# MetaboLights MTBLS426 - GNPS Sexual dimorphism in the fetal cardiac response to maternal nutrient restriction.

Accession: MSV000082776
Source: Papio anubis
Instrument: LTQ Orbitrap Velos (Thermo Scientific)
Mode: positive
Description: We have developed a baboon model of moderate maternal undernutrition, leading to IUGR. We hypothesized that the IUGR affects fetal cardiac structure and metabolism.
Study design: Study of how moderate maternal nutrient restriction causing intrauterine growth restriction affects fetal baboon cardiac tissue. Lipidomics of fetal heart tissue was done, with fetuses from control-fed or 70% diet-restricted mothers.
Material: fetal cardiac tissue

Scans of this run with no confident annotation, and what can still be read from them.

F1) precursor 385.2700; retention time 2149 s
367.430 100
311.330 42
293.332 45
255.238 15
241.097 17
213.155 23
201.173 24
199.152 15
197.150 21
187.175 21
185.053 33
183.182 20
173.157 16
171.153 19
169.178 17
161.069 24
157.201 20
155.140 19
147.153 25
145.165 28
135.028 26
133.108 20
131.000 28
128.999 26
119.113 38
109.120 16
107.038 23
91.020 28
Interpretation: Best ion formula, uncertain: C25H37O3+. This scan alone may not settle the call. Some main peaks are unassigned, so the spectrum may be mixed.

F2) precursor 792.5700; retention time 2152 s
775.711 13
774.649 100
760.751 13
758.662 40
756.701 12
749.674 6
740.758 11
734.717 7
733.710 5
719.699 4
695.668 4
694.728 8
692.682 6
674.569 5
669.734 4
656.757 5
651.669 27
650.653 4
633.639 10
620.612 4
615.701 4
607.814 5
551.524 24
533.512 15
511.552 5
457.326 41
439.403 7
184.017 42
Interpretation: Best ion formula, uncertain: C42H83NO10P+. Some main peaks are unassigned, so the spectrum may be mixed.

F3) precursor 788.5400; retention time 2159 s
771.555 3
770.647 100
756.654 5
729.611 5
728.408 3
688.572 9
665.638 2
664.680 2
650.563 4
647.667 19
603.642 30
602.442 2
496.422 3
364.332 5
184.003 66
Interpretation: Best ion formula, uncertain: C42H79NO10P+. Some main peaks are unassigned, so the spectrum may be mixed.

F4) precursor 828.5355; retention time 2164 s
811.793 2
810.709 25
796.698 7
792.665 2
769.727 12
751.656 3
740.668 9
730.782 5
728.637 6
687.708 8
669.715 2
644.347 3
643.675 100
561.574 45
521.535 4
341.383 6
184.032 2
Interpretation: The ion is C44H79NO11P+. This scan alone may not settle the call. Some main peaks are unassigned, so the spectrum may be mixed.

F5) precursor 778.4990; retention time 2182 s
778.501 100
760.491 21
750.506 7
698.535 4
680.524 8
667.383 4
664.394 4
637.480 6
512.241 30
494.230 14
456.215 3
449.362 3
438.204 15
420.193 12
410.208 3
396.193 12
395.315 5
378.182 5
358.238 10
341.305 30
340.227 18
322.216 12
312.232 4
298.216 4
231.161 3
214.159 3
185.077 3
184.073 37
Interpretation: Best ion formula, uncertain: C43H73NO9P+. Confidence 0.74.
Annotated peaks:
184.073: C5H15NO4P+
214.159: C15H20N+
298.216: C20H28NO+
312.232: C21H30NO+
322.216: C22H28NO+
340.227: C22H30NO2+
341.305: C21H41O3+
358.238: C22H32NO3+
378.182: C20H29NO4P+
395.315: C24H43O4+
396.193: C20H31NO5P+
410.208: C21H33NO5P+
438.204: C22H33NO6P+
449.362: C28H49O4+
456.215: C22H35NO7P+
494.230: C25H37NO7P+
512.241: C25H39NO8P+
664.394: C36H59NO8P+
680.524: C43H70NO5+ loss of H3PO4
698.535: C43H72NO6+ loss of HPO3
750.506: C42H73NO8P+ loss of CO
760.491: C43H71NO8P+ loss of H2O
778.501: C43H73NO9P+ precursor

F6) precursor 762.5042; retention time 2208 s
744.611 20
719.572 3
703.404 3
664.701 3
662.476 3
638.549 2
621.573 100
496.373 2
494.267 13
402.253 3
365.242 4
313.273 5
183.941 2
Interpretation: The ion is C43H73NO8P+. This scan alone may not settle the call. Some main peaks are unassigned, so the spectrum may be mixed.

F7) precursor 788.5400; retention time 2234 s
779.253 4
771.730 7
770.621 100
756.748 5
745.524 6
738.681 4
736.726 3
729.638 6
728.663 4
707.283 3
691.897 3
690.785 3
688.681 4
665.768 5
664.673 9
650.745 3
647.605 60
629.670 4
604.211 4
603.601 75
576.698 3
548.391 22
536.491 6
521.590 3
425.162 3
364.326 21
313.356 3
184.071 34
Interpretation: Best ion formula, uncertain: C42H79NO10P+. Some main peaks are unassigned, so the spectrum may be mixed.

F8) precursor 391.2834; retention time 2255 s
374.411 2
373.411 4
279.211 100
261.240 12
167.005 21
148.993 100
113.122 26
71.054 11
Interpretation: Best ion formula, uncertain: C24H39O4+. Some main peaks are unassigned, so the spectrum may be mixed.

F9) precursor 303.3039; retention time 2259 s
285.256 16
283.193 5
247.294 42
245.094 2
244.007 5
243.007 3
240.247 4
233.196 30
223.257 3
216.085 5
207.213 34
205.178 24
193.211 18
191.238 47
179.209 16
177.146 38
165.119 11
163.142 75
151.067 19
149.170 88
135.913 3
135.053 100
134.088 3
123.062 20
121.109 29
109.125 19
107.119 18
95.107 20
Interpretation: The ion is C22H39+. This scan alone may not settle the call. Some main peaks are unassigned, so the spectrum may be mixed.

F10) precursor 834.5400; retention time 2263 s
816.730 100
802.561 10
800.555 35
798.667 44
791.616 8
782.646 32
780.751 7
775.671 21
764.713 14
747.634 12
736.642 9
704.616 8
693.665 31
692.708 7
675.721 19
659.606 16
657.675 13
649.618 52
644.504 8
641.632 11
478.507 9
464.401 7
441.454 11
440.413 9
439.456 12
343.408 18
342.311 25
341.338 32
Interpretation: Best ion formula, uncertain: C43H79NO12P+. What was isolated is the M+2 isotope of that ion.

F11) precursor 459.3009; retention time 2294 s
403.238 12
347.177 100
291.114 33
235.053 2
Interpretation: Best ion formula, uncertain: C28H44O3P+. Class: Benzene and substituted derivatives. Confidence 0.78.
Candidates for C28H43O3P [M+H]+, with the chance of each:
bis(2,4-ditert-butylphenyl) hydrogen phosphite, CC(C)(C)c1ccc(OP(O)Oc2ccc(C(C)(C)C)cc2C(C)(C)C)c(C(C)(C)C)c1 (0.45)
other (0.55)
Annotated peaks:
291.114: C16H20O3P+
347.177: C20H28O3P+
403.238: C24H36O3P+ loss of C4H8

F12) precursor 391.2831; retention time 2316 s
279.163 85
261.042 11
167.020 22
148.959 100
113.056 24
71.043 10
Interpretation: Best ion formula, uncertain: C24H39O4+. Some main peaks are unassigned, so the spectrum may be mixed.

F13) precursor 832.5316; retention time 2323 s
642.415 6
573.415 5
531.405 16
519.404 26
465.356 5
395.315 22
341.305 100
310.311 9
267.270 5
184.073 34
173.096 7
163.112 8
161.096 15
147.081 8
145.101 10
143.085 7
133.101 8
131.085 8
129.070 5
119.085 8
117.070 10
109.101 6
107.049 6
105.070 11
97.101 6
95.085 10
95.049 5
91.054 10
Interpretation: Fragments with one fitting formula: 145.101 C11H13+, 143.085 C11H11+, 133.101 C10H13+, 131.085 C10H11+, 129.070 C10H9+, 119.085 C9H11+, 117.070 C9H9+, 109.101 C8H13+, 105.070 C8H9+, 97.101 C7H13+, 95.085 C7H11+, 91.054 C7H7+.

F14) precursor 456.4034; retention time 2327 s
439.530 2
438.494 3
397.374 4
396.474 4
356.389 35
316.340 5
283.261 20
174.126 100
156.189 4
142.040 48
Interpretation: Best ion formula, uncertain: C27H54NO4+. Confidence 0.55.
Annotated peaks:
283.261: C18H35O2+
356.389: C23H50NO+

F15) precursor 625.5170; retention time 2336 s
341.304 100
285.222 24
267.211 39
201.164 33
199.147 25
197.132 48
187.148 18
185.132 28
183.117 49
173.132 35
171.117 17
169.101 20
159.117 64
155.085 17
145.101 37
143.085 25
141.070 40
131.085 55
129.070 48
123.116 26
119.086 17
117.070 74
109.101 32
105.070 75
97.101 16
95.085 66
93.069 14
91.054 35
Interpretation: Best ion formula, uncertain: C41H69O4+.
Annotated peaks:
91.054: C7H7+
93.069: C7H9+
95.085: C7H11+
97.101: C7H13+
105.070: C8H9+
109.101: C8H13+
117.070: C9H9+
119.086: C9H11+
123.116: C9H15+
129.070: C10H9+
131.085: C10H11+
141.070: C11H9+
143.085: C11H11+
145.101: C11H13+
155.085: C12H11+
159.117: C12H15+
169.101: C13H13+
171.117: C13H15+
173.132: C13H17+
183.117: C14H15+
185.132: C14H17+
187.148: C14H19+
197.132: C15H17+
199.147: C15H19+
201.164: C15H21+
267.211: C20H27+
285.222: C20H29O+
341.304: C21H41O3+
